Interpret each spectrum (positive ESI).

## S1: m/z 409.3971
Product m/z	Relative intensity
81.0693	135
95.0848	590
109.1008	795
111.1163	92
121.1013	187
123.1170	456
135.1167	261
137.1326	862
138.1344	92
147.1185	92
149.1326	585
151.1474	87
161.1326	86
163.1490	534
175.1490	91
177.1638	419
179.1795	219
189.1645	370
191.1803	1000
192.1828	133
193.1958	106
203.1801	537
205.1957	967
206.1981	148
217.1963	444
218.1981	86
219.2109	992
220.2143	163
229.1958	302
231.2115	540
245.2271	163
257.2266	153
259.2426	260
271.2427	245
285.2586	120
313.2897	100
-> Low-mass fragments fit 111.1163 C8H15+. Elutes at 17.7 min.

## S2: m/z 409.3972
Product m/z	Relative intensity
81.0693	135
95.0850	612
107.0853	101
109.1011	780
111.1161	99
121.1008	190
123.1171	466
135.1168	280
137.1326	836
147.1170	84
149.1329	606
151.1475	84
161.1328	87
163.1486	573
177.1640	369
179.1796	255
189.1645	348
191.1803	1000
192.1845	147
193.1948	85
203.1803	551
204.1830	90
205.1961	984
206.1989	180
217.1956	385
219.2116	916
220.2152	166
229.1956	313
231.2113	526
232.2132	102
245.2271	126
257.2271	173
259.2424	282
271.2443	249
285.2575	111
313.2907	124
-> Low-mass fragments fit 123.1171 C9H15+, 111.1161 C8H15+. Elutes at 17.6 min.

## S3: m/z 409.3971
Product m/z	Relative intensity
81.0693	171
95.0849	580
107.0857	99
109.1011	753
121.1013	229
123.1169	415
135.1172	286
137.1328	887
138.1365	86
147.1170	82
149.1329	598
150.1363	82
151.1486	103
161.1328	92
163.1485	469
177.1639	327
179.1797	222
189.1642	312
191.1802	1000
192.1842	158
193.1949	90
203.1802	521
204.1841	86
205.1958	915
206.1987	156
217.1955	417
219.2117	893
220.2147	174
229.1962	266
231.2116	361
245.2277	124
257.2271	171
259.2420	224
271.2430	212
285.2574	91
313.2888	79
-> Low-mass fragments fit 151.1486 C11H19+, 147.1170 C11H15+, 137.1328 C10H17+, 135.1172 C10H15+. Elutes at 17.8 min.

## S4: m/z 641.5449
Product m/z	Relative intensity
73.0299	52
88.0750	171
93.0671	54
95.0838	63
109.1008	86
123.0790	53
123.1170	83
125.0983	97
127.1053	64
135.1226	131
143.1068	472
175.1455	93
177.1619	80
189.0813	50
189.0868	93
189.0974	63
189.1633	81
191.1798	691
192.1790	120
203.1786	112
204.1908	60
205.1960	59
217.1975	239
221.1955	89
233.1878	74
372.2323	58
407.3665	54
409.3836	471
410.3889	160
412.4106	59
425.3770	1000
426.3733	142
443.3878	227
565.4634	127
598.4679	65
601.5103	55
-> Low-mass fragments fit 88.0750 C4H10NO+, 73.0299 C3H5O2+. Elutes at 17.7 min.

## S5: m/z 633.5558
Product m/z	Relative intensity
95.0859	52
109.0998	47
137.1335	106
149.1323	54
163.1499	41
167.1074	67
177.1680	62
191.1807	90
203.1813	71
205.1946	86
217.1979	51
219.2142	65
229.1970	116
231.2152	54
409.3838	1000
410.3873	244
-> Low-mass fragments fit 137.1335 C10H17+, 95.0859 C7H11+. Elutes at 17.8 min.

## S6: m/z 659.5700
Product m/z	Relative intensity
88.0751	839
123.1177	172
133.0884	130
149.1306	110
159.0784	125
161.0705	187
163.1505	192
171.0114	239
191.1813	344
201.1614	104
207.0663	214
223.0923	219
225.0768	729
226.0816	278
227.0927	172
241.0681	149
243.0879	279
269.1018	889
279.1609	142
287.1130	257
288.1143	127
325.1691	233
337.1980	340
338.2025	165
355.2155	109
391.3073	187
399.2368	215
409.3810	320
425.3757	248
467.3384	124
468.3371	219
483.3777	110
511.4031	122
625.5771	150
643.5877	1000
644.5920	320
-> Neutral losses: H2S to 625.5771. Low-mass fragments fit 123.1177 C9H15+, 88.0751 C4H10NO+. Elutes at 17.6 min.

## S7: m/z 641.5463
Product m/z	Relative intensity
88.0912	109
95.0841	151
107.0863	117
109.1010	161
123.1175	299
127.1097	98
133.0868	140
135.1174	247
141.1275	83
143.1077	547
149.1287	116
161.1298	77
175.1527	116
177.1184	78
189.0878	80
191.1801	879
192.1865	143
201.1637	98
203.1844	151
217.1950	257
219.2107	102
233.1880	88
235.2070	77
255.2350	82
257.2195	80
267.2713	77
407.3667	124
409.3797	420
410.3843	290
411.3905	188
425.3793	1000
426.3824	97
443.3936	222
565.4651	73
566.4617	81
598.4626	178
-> Low-mass fragments fit 135.1174 C10H15+, 123.1175 C9H15+, 107.0863 C8H11+. Elutes at 17.7 min.

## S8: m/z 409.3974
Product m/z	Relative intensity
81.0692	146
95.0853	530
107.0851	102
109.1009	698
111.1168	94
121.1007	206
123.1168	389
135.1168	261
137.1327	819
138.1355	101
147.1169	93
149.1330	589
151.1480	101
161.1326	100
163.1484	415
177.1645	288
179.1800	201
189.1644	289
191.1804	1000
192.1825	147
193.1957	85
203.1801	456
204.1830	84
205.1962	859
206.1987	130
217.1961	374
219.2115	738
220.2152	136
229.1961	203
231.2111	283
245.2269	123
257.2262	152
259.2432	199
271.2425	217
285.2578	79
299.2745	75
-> Low-mass fragments fit 137.1327 C10H17+, 111.1168 C8H15+. Elutes at 17.8 min.

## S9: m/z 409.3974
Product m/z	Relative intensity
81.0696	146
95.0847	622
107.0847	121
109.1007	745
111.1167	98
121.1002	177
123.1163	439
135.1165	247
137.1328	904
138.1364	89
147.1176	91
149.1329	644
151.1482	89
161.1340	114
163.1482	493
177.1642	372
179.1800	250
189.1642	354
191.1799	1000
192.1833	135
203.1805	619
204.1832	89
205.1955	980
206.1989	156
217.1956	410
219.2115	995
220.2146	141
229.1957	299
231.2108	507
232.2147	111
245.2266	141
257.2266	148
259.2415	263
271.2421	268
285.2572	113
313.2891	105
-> Low-mass fragments fit 137.1328 C10H17+, 111.1167 C8H15+. Elutes at 17.7 min.

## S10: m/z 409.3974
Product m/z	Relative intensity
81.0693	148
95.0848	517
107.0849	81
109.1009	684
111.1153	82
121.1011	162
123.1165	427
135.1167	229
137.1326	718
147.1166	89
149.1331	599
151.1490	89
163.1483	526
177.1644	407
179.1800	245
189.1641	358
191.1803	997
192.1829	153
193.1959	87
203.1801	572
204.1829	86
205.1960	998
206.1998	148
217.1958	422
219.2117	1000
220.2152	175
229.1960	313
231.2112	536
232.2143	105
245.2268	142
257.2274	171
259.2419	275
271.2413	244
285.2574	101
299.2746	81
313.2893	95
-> Low-mass fragments fit 151.1490 C11H19+, 111.1153 C8H15+. Elutes at 17.6 min.

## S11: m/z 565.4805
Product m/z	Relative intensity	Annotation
95.0846	56	C7H11+
109.1007	49	C8H13+
121.1009	74
133.1017	53	C10H13+
135.1162	50	C10H15+
147.1163	64	C11H15+
149.1331	95
163.1496	48
189.1635	50	C14H21+
191.1800	1000
192.1833	163
203.1797	117	C15H23+
205.1962	66	C15H25+
217.1956	240	C16H25+
233.1911	54	C16H25O+
235.2061	75	C16H27O+
407.3706	51
409.3804	63
425.3789	602
426.3830	194
547.4391	58
-> Ion formula probably C35H65O5+. Another ion of the same compound would help confirm this. Confidence 0.58. Elutes at 17.7 min.

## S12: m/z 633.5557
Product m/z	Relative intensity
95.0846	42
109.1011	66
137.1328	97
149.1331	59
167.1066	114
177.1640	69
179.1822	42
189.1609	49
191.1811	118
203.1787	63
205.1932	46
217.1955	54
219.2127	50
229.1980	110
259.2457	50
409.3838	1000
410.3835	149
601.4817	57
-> Low-mass fragments fit 137.1328 C10H17+. Elutes at 17.8 min.

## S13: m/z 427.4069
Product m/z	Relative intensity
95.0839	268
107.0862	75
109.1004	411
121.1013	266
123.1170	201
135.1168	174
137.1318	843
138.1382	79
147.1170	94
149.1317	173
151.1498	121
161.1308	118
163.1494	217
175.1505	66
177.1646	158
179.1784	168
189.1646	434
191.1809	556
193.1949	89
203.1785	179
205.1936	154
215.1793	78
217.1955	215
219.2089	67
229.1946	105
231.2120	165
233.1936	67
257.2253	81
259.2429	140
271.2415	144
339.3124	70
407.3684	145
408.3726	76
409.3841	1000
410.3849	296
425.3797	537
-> Low-mass fragments fit 107.0862 C8H11+. Elutes at 17.8 min.

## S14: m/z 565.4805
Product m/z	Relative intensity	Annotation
95.0848	46	C7H11+
109.1011	61	C8H13+
121.1018	42
123.0806	46	C8H11O+
133.1011	49	C10H13+
135.1162	55	C10H15+
147.1162	47	C11H15+
149.1325	62
161.1346	46
175.1470	43	C13H19+
189.1638	62	C14H21+
191.1801	1000
192.1835	130
203.1811	114	C15H23+
217.1959	201	C16H25+
233.1916	62	C16H25O+
235.2083	80
409.3811	43
425.3778	715
426.3816	227
427.3862	40
547.4401	46
-> Ion formula probably C35H65O5+. Another ion of the same compound would help confirm this. Confidence 0.64. Elutes at 17.7 min.

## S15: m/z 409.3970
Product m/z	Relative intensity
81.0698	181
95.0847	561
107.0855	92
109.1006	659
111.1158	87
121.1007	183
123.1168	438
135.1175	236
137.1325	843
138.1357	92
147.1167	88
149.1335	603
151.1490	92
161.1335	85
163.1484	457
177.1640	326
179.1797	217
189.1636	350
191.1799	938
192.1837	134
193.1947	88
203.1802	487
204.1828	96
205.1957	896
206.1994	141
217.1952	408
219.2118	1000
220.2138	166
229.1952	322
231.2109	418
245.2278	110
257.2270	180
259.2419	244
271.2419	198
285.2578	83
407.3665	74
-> Low-mass fragments fit 151.1490 C11H19+, 135.1175 C10H15+, 111.1158 C8H15+. Elutes at 17.7 min.

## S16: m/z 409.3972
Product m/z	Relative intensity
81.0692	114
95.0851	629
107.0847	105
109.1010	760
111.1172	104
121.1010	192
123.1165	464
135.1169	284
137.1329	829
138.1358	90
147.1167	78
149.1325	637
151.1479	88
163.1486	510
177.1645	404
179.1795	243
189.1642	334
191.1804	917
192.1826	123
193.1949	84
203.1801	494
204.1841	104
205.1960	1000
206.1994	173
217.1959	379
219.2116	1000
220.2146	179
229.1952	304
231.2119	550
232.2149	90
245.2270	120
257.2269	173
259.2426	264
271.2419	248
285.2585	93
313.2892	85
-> Low-mass fragments fit 137.1329 C10H17+, 111.1172 C8H15+. Elutes at 17.6 min.

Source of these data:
Organism: Euphorbia globosa
MS platform: Maxis II q-TOF
Preparation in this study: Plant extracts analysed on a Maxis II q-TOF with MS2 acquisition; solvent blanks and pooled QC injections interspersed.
Dataset: Various plant parts
Accession: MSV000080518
